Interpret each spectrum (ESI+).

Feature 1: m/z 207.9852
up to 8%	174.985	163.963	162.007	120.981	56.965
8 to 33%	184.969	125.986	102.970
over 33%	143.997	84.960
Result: Likely inorganic or metal-containing ion. RT 5.0 min.

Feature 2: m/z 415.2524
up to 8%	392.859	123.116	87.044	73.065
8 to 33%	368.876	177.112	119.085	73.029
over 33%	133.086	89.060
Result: [M+H]+ of C18H38O10; best candidate, uncertain: Nonaethylene glycol, OCCOCCOCCOCCOCCOCCOCCOCCOCCO. RT 5.0 min.
Peaks: 177.112 C8H17O4+ | 133.086 C6H13O3+ | 123.116 C9H15+ | 119.085 C9H11+ | 89.060 C4H9O2+ | 87.044 C4H7O2+ | 73.029 C3H5O2+
Structure candidates for C18H38O10 [M+H]+, most likely first: 60% Nonaethylene glycol, OCCOCCOCCOCCOCCOCCOCCOCCOCCO | 40% other

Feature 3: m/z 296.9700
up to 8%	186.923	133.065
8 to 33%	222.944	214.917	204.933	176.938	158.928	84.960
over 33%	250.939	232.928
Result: Likely inorganic or metal-containing ion. RT 5.0 min.

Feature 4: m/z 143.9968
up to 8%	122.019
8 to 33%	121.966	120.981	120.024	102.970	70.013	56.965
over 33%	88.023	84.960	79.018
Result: Small ions: 79.018 C5H3O+. RT 4.9 min.

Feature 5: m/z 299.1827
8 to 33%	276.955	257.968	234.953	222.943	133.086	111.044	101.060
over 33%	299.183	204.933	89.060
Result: Ion formula probably C14H28NaO5+. Another ion of the same compound would help confirm this. RT 4.8 min.
Peaks: 299.183 C14H28NaO5+ precursor | 133.086 C6H13O3+ | 111.044 C6H7O2+ | 101.060 C5H9O2+ | 89.060 C4H9O2+

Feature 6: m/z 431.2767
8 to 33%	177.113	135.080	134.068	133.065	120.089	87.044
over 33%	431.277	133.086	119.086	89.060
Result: Ion formula probably C24H40NaO5+. A better scan would help confirm this. RT 5.0 min.
Peaks: 431.277 C24H40NaO5+ precursor | 135.080 C9H11O+ | 133.065 C9H9O+ | 119.086 C9H11+ | 87.044 C4H7O2+

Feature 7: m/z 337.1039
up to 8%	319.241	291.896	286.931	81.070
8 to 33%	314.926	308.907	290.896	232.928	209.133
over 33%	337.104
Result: Composition C18H18NaO5+; not identified further. Another ion of the same compound would help confirm this. RT 4.9 min.

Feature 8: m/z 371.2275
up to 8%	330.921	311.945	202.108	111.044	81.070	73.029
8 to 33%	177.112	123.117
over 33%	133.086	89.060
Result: Likely Octaethylene glycol, OCCOCCOCCOCCOCCOCCOCCOCCO (C16H34O9, [M+H]+). RT 4.9 min.
Peaks: 177.112 C8H17O4+ from *CCOCCOCCOCCO | 133.086 C6H13O3+ from *CCOCCOCCO | 123.117 C9H15+ | 89.060 C4H9O2+ from *CCOCCO | 73.029 C3H5O2+
Structure candidates for C16H34O9 [M+H]+, most likely first: 88% Octaethylene glycol, OCCOCCOCCOCCOCCOCCOCCOCCO | 12% other

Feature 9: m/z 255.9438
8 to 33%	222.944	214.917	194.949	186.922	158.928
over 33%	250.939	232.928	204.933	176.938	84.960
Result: Likely inorganic or metal-containing ion. RT 4.9 min.

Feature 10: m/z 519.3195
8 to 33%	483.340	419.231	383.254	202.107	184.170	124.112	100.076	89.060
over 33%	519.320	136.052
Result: Formula candidates: C25H48N2O7P+, score 0.21. Small ions: 124.112 C8H14N+, 100.076 C5H10NO+, 89.060 C4H9O2+. RT 4.9 min.

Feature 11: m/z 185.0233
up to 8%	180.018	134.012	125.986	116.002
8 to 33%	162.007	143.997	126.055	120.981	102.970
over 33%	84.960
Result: Probably not a sample metabolite as such: calcium adduct ion, CaC5H9N2O3+. RT 5.0 min.

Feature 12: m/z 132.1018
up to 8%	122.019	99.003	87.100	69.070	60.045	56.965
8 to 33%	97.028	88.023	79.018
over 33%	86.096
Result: Tentatively Leucine, CC(C)CC(N)C(=O)O or a related isomer (C6H13NO2, [M+H]+). Likely class: Carboxylic acids and derivatives. RT 5.0 min.
Peaks: 86.096 C5H12N+ | 69.070 C5H9+ | 60.045 C2H6NO+
Structure candidates for C6H13NO2 [M+H]+, most likely first: 50% Leucine, CC(C)CC(N)C(=O)O | 8% Isoleucine, CCC(C)C(N)C(=O)O | 3% Norleucine, CCCCC(N)C(=O)O | 39% other

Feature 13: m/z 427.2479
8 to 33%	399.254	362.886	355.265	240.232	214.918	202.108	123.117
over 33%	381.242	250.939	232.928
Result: Ion formula probably C26H35O5+. Much of the strong signal is not assigned to this ion. RT 5.0 min.

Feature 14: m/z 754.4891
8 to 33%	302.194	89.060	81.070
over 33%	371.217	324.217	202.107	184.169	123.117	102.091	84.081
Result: Formula candidates: C44H68NO9+, score 0.41. Small ions: 123.117 C9H15+, 89.060 C4H9O2+, 84.081 C5H10N+, 81.070 C6H9+. Possible markers: 89.060 (polyethylene glycol unit), 84.081 (lysine or pipecolate immonium). RT 5.0 min.

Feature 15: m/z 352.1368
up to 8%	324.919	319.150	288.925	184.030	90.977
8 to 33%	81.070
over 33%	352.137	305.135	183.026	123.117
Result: Formula candidates: C21H22NO2S+, score 0.35; C15H23NNaO7+, score 0.16. Small ions: 123.117 C9H15+, 81.070 C6H9+. RT 4.9 min.

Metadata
MS platform: Q Exactive
Study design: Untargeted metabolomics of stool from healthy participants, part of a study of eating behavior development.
Run type: blank
Method: C18 RP-UHPLC, Q Exactive, positive mode
Dataset: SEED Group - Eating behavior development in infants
Tags: Metabolomics
